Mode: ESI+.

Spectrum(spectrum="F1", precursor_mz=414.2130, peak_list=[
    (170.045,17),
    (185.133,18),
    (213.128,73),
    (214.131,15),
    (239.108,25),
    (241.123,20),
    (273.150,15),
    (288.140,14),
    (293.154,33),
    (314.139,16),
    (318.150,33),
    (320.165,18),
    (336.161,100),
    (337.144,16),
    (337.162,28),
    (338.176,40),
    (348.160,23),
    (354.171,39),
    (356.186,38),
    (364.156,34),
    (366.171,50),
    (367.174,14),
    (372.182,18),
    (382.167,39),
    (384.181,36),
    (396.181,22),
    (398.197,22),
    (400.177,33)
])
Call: Reads as calcium adduct ion (CaC17H34N4O5+). (p = 0.51).

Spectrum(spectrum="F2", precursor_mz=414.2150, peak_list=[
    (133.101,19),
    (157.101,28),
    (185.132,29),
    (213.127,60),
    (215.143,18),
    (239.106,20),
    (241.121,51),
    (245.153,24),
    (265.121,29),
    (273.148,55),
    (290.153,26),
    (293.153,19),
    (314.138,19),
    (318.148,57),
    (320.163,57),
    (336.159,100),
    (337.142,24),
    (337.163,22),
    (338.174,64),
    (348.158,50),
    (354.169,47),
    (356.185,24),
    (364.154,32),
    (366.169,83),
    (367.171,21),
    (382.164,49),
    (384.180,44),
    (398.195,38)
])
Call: Reads as calcium adduct ion (CaC17H34N4O5+). (p = 0.51).

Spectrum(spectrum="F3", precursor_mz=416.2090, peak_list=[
    (143.086,9,"C11H11+"),
    (145.101,9,"C11H13+"),
    (157.101,41,"C12H13+"),
    (170.109,10),
    (171.115,8),
    (173.096,10,"C12H13O+"),
    (185.095,21),
    (185.132,43,"C14H17+"),
    (186.136,8),
    (195.117,18,"C15H15+"),
    (198.103,13,"C14H14O+•"),
    (211.111,11,"C15H15O+"),
    (213.127,100,"C15H17O+"),
    (214.131,22),
    (225.127,8,"C16H17O+ (loss of C7H13NO5)"),
    (237.127,9,"C17H17O+ (loss of C6H13NO5)"),
    (239.107,8,"C16H15O2+ (loss of C7H15NO4)"),
    (241.123,58,"C16H17O2+ (loss of C7H13NO4)"),
    (242.124,12),
    (249.126,7),
    (253.122,8,"C17H17O2+ (loss of C6H13NO4)"),
    (255.137,7,"C17H19O2+ (loss of C6H11NO4)"),
    (265.119,6),
    (267.137,7,"C18H19O2+ (loss of C5H11NO4)"),
    (277.121,7),
    (293.155,7,"C20H21O2+ (loss of C3H9NO4)"),
    (321.149,7,"C21H21O3+ (loss of C2H9NO3)"),
    (338.174,7)
])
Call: Ion formula probably C23H30NO6+. (p = 0.66).

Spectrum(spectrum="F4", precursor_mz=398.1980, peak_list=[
    (105.070,61,"C8H9+"),
    (141.069,42,"C11H9+"),
    (142.077,61,"C11H10+•"),
    (143.086,76,"C11H11+"),
    (145.101,61,"C11H13+"),
    (155.086,55,"C12H11+"),
    (156.093,67,"C12H12+•"),
    (157.101,100,"C12H13+"),
    (165.071,44),
    (166.078,45,"C13H10+•"),
    (167.086,61,"C13H11+"),
    (169.101,60,"C13H13+"),
    (170.109,89,"C13H14+•"),
    (171.115,51),
    (173.096,52,"C12H13O+"),
    (179.086,71,"C14H11+"),
    (180.094,57,"C14H12+•"),
    (182.109,56,"C14H14+•"),
    (185.132,58,"C14H17+"),
    (192.093,43,"C15H12+•"),
    (193.102,57,"C15H13+"),
    (195.085,43),
    (195.116,74,"C15H15+"),
    (197.095,59),
    (198.105,51,"C14H14O+•"),
    (207.116,57,"C16H15+ (loss of C7H13NO5)"),
    (210.103,66,"C15H14O+•"),
    (225.128,68)
])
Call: Ion formula probably C23H28NO5+. A better scan would help confirm this. (p = 0.80).

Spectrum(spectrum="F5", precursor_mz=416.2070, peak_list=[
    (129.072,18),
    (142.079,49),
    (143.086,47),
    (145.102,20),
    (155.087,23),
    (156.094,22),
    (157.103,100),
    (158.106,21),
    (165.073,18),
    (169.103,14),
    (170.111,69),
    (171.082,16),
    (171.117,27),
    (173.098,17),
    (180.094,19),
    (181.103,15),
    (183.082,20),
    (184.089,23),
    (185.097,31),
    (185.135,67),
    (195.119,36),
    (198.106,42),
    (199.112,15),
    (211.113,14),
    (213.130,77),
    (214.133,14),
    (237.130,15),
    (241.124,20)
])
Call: Ion formula probably C23H30NO6+. This ion alone may not settle the call.

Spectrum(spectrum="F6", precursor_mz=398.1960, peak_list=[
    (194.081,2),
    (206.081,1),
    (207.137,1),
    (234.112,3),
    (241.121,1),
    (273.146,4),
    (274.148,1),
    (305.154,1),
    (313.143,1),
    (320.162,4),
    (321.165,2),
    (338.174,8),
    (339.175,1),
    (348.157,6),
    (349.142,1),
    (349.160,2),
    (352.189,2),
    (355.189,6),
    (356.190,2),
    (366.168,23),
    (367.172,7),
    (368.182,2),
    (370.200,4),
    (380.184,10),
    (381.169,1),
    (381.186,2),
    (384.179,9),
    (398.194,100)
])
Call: Ion formula probably C23H28NO5+.

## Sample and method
Species named by the depositors: Fungus from Brazilian amazon
Acquired on: Xevo G2-S QTof
Study design: Metabolomic profiling of fungal isolates from the Brazilian Amazon. Each run is a different isolate extract, with no designed comparison between conditions.
Method: Xevo G2-S QTof
Setting: Brazilian Amazon
Study: Metabolomic of Fungus from Brazilian amazon
Keywords: Brazilian amazon
Accession: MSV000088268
